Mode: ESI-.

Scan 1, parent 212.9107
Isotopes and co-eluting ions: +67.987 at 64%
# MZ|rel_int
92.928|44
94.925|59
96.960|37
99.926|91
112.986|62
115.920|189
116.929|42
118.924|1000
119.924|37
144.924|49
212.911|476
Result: Reads as inorganic or metal-containing ion. Retention 18.1 min. CE 30.

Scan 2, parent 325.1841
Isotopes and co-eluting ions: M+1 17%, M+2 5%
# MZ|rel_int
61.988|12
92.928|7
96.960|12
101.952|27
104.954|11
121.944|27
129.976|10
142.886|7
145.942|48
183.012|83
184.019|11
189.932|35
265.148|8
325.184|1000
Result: Ion formula C18H29O3S-; adduct and structure open. This scan alone may not settle the call. Retention 18.1 min. CE 30.

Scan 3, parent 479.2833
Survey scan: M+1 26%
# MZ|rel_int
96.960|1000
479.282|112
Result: Ion C27H43O5S-, likely [M-H]- of C27H44O5S; structure open. Class: Steroids and steroid derivatives. Retention 18.1 min. CE 30.
Possible structures for C27H44O5S [M-H]- (probability): CC(C)CCCC(C)C1CCC2C3C(=O)C=C4CC(OS(=O)(=O)O)CCC4(C)C3CCC12C (14%); CC(CCCC(C)C1CCC2C3=CCC4CC(=O)CCC4(C)C3CCC21C)COS(=O)(=O)O (6%); C=C1CCC(O)CC1=CC=C1CCCC2(C)C1CCC2C(C)CCCC(C)(C)OS(=O)(=O)O (6%); something else (74%)

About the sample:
MS platform: Thermo Scientific Q Exactive Plus
